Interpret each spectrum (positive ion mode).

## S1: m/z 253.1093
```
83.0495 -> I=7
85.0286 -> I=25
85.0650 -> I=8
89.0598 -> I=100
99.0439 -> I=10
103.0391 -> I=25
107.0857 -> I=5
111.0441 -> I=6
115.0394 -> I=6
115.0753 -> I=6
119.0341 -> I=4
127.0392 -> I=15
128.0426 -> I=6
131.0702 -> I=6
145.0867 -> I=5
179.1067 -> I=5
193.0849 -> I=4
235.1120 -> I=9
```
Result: Low-mass fragments fit 131.0702 C6H11O3+, 115.0753 C6H11O2+, 115.0394 C5H7O3+, 103.0391 C4H7O3+, 89.0598 C4H9O2+, 85.0650 C5H9O+, 83.0495 C5H7O+. Possible markers: 89.0598 (polyethylene glycol unit). No formula scored well. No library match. RT 57 s.

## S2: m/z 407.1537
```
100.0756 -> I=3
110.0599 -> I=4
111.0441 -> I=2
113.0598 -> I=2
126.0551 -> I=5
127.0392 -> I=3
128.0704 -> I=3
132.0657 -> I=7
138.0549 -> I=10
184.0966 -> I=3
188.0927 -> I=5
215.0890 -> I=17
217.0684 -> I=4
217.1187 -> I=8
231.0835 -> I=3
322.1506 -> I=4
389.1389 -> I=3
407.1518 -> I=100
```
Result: Low-mass fragments fit 138.0549 C7H8NO2+, 132.0657 C5H10NO3+, 128.0704 C6H10NO2+, 127.0392 C6H7O3+, 126.0551 C6H8NO2+, 113.0598 C6H9O2+, 111.0441 C6H7O2+, 110.0599 C6H8NO+, 100.0756 C5H10NO+. No formula scored well. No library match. RT 71 s.

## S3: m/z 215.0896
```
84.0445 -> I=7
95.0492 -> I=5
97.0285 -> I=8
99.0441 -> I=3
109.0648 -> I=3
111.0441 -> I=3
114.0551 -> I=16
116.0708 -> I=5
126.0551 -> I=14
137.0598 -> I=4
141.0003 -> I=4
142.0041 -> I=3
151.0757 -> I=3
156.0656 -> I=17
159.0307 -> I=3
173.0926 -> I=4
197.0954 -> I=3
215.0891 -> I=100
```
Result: Ion formula probably C8H16NaO5+. A better scan would help confirm this. RT 63 s.

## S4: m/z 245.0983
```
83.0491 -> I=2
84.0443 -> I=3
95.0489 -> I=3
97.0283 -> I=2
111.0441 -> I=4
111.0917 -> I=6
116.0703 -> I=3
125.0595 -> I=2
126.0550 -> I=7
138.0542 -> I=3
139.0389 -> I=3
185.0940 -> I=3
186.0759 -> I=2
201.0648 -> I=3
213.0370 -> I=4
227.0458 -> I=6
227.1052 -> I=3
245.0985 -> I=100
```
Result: Low-mass fragments fit 95.0489 C6H7O+, 83.0491 C5H7O+. No formula scored well. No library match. RT 56 s.

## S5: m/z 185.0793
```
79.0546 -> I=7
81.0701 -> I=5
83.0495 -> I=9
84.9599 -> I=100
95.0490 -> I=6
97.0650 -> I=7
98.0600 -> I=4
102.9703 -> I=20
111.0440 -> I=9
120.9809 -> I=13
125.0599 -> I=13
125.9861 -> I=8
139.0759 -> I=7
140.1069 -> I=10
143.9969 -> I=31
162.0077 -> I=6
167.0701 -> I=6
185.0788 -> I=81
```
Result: Low-mass fragments fit 125.0599 C7H9O2+, 111.0440 C6H7O2+, 97.0650 C6H9O+, 95.0490 C6H7O+, 83.0495 C5H7O+, 81.0701 C6H9+, 79.0546 C6H7+. No formula scored well. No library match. RT 71 s.

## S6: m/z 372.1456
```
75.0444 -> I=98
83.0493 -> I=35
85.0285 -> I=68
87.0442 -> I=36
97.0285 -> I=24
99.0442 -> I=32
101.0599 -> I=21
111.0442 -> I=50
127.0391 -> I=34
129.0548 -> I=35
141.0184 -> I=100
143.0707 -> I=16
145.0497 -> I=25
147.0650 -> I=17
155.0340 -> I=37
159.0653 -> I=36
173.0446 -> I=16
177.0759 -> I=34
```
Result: Low-mass fragments fit 173.0446 C7H9O5+, 159.0653 C7H11O4+, 155.0340 C7H7O4+, 145.0497 C6H9O4+, 143.0707 C7H11O3+, 141.0184 C6H5O4+, 129.0548 C6H9O3+, 127.0391 C6H7O3+, 111.0442 C6H7O2+, 101.0599 C5H9O2+, 99.0442 C5H7O2+, 97.0285 C5H5O2+, 87.0442 C4H7O2+, 85.0285 C4H5O2+, 83.0493 C5H7O+, 75.0444 C3H7O2+. Ranked ion formulas (unconfirmed): C20H22NO6+ 0.34. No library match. RT 59 s.

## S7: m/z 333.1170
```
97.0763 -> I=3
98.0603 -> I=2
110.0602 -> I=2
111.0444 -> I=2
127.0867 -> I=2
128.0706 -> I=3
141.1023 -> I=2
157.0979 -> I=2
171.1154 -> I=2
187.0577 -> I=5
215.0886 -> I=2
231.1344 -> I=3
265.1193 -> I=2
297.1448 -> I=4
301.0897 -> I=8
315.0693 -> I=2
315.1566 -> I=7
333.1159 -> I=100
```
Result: Reads as metal adduct ion. Confidence 0.52. RT 55 s.

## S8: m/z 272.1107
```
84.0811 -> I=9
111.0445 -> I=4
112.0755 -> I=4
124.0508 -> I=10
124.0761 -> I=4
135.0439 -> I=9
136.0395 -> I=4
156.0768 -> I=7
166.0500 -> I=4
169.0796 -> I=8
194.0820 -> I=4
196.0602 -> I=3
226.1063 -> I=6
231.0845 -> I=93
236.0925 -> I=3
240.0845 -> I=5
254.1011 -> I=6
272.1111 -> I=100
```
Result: Ion formula probably C10H19NNaO6+. Another ion of the same compound would help confirm this. Confidence 0.74. RT 58 s.
Assigned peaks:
  272.1111: C10H19NNaO6+ precursor
  240.0845: C9H15NNaO5+
  231.0845: C8H16NaO6+
  166.0500: C8H8NO3+
  136.0395: C7H6NO2+
  135.0439: C8H7O2+
  111.0445: C6H7O2+
  84.0811: C5H10N+

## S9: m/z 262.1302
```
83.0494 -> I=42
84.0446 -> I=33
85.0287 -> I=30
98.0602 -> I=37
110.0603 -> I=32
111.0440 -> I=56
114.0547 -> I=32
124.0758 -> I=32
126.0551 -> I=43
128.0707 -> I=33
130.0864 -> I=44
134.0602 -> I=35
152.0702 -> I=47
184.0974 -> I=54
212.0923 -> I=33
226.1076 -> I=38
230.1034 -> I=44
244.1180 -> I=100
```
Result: Likely formula C11H19NO6 ([M+H]+, ion C11H20NO6+). Confidence 0.71. RT 62 s.
Assigned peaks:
  244.1180: C11H18NO5+
  230.1034: C10H16NO5+
  226.1076: C11H16NO4+
  212.0923: C10H14NO4+
  184.0974: C9H14NO3+
  152.0702: C8H10NO2+
  134.0602: C8H8NO+
  130.0864: C6H12NO2+
  128.0707: C6H10NO2+
  126.0551: C6H8NO2+
  124.0758: C7H10NO+
  114.0547: C5H8NO2+
  111.0440: C6H7O2+
  110.0603: C6H8NO+
  98.0602: C5H8NO+
  85.0287: C4H5O2+
  84.0446: C4H6NO+
  83.0494: C5H7O+

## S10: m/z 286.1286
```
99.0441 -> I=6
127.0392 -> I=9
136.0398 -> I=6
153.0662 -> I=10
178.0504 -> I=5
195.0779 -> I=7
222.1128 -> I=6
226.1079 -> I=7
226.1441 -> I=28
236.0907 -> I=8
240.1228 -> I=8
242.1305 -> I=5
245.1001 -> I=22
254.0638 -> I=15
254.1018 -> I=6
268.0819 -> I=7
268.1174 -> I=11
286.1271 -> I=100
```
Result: Ion formula probably C13H20NO6+. Confidence 0.86. RT 67 s.
Assigned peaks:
  286.1271: C13H20NO6+ precursor
  268.1174: C13H18NO5+
  254.1018: C12H16NO5+
  240.1228: C12H18NO4+
  226.1079: C11H16NO4+
  222.1128: C12H16NO3+
  136.0398: C7H6NO2+
  127.0392: C6H7O3+
  99.0441: C5H7O2+

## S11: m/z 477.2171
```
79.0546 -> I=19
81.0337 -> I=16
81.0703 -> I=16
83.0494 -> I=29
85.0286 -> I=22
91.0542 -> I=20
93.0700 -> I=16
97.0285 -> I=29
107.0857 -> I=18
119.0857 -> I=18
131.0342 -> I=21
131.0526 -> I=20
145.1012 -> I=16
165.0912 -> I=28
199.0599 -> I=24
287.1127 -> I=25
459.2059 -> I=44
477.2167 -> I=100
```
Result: Losses from the precursor: H2O to 459.2059. Ranked ion formulas (unconfirmed): C23H33N4O5S+ 0.56; C17H34N4NaO10+ 0.11. If right, neutral C23H32N4O5S, [M+H]+. Assuming C23H33N4O5S+: fragments: 459.2059 C23H31N4O4S+, 287.1127 C14H15N4O3+, 199.0599 C9H11O5+, 165.0912 C10H13O2+, 131.0526 C6H11OS+, 131.0342 C5H7O4+, 119.0857 C9H11+, 107.0857 C8H11+, 97.0285 C5H5O2+, 93.0700 C7H9+, 91.0542 C7H7+, 85.0286 C4H5O2+, 83.0494 C5H7O+, 81.0703 C6H9+, 81.0337 C5H5O+, 79.0546 C6H7+. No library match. RT 58 s.

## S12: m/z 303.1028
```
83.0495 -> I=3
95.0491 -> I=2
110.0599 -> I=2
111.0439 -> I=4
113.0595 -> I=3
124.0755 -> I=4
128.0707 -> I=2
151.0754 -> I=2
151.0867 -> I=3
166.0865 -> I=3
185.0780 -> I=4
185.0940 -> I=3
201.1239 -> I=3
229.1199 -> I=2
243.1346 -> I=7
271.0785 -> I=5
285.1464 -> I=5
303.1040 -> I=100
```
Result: Low-mass fragments fit 151.0867 C8H11N2O+, 128.0707 C6H10NO2+, 124.0755 C7H10NO+, 110.0599 C6H8NO+, 95.0491 C6H7O+, 83.0495 C5H7O+. No formula scored well. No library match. RT 62 s.

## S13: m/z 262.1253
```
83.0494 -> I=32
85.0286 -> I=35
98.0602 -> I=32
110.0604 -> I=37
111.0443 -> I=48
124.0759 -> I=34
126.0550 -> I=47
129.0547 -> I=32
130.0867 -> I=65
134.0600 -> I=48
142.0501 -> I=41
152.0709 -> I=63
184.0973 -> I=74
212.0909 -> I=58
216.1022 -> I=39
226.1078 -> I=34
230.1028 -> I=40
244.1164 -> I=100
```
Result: Low-mass fragments fit 124.0759 C7H10NO+, 110.0604 C6H8NO+, 98.0602 C5H8NO+, 83.0494 C5H7O+. Ranked ion formulas (unconfirmed): C9H21NNaO6+ 0.15. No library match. RT 64 s.

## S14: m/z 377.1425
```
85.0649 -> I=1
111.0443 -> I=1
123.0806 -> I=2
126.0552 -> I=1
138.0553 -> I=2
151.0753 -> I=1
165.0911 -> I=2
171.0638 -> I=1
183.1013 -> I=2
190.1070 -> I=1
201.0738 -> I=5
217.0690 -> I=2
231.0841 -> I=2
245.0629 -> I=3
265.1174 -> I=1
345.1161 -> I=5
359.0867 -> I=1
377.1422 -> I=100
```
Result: Ion formula probably C14H26NaO10+. Likely class: Organooxygen compounds. Confidence 0.59. RT 66 s.
Assigned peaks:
  377.1422: C14H26NaO10+ precursor
  345.1161: C13H22NaO9+
  245.0629: C8H14NaO7+
  231.0841: C8H16NaO6+
  217.0690: C7H14NaO6+
  201.0738: C7H14NaO5+
  183.1013: C10H15O3+
  171.0638: C6H12NaO4+
  165.0911: C10H13O2+
  151.0753: C9H11O2+
  123.0806: C8H11O+
  111.0443: C6H7O2+
  85.0649: C5H9O+

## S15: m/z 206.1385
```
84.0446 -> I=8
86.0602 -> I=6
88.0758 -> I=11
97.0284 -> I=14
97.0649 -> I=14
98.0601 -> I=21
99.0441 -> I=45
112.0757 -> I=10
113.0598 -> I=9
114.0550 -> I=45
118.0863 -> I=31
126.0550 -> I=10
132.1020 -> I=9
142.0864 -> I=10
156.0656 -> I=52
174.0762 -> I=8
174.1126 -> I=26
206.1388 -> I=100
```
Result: The ion is C9H20NO4+. Confidence 0.94. RT 63 s.
Assigned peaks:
  206.1388: C9H20NO4+ precursor
  174.1126: C8H16NO3+
  142.0864: C7H12NO2+
  132.1020: C6H14NO2+
  126.0550: C6H8NO2+
  118.0863: C5H12NO2+
  113.0598: C6H9O2+
  112.0757: C6H10NO+
  99.0441: C5H7O2+
  98.0601: C5H8NO+
  97.0649: C6H9O+
  97.0284: C5H5O2+
  88.0758: C4H10NO+
  86.0602: C4H8NO+
  84.0446: C4H6NO+

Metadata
Source given for the study: environmental samples
Acquired on: Q Exactive
Material: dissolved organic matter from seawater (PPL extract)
Extract: solid phase extraction (PPL), methanol
Method: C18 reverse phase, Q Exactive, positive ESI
Project: Lab ETNP 2017 and 2018
